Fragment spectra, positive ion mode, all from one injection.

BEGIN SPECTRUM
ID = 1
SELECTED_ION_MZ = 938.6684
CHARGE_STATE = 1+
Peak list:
(767.9193, 8) (661.6118, 100)[C43H81O4+] (323.3546, 7) (230.8896, 6)
END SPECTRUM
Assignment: Likely formula C49H93O13P ([M+NH4]+, ion C49H97NO13P+).

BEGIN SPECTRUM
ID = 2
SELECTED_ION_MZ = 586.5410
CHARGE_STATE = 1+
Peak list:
(551.4999, 72)[C35H67O4+] (313.2720, 100)[C19H37O3+] (312.3295, 28) (238.6712, 23) (140.4963, 26)
(95.7592, 22) (92.2748, 22) (91.2954, 29) (68.8008, 21)
END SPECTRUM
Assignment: Best ion formula, uncertain: C35H72NO5+.

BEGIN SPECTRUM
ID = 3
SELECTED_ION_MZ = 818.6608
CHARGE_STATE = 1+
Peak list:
(818.6631, 8)[C46H93NO8P+ (precursor)] (778.5240, 4) (494.8574, 4) (184.0726, 100)[C5H15NO4P+]
END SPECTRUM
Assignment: Probably PC 38:0, C46H92NO8P, as [M+H]+.

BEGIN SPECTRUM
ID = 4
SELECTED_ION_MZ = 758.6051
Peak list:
(551.2335, 39) (339.2873, 100)[C21H39O3+] (184.0730, 42)[C5H15NO4P+] (171.0138, 32) (88.0506, 32)
(70.0411, 26) (64.9376, 31) (59.9984, 29)
END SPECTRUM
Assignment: Best ion formula, uncertain: C43H85NO7P+. Likely class: Glycerophospholipids.

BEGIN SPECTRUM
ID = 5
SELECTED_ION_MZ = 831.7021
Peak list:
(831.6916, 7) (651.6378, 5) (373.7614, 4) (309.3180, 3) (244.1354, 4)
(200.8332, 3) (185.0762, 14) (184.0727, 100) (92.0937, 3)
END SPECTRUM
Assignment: Probably PC O-40:1, C48H96NO7P, as [M+H]+. What was isolated is the M+1 isotope of that ion.

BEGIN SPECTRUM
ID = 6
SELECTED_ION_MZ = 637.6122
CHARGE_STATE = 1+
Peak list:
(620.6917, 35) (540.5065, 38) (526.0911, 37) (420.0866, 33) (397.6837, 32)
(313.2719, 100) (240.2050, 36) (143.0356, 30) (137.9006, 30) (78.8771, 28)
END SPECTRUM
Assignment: Best ion formula, uncertain: C41H81O4+. Some main peaks are unassigned, so the spectrum may be mixed.

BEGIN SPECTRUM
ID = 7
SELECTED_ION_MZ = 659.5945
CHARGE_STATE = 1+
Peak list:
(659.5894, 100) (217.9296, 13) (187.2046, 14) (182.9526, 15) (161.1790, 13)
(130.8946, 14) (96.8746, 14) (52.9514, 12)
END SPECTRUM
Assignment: Best ion formula, uncertain: C41H80NaO4+. This ion alone may not settle the call.

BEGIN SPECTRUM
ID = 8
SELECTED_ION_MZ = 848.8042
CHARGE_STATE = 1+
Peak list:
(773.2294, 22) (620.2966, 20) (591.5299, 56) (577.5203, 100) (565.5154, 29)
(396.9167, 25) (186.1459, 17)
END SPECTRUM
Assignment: Best ion formula, uncertain: C54H106NO5+.

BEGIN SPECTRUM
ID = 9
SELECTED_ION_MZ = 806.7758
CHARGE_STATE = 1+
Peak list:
(762.2750, 15) (634.6399, 17)[C46H82+•] (615.8815, 16) (369.3499, 100)[C27H45+] (358.8445, 15)
(147.1162, 16)[C11H15+] (114.9048, 15) (98.9222, 13) (86.0898, 13)
END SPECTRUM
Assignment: Best ion formula, uncertain: C55H100NO2+.

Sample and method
Sample origin: Homo sapiens
Instrument: Thermo Q Exactive Orbitrap
Study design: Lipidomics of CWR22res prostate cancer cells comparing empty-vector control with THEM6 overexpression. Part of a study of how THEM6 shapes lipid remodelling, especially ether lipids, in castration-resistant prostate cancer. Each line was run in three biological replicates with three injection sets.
Extract: butanol-methanol 1:1
Genotype: empty vector control
Material: prostate cancer cells
Strain: CWR22res
Sample: condition: CWR22res_EV
Project: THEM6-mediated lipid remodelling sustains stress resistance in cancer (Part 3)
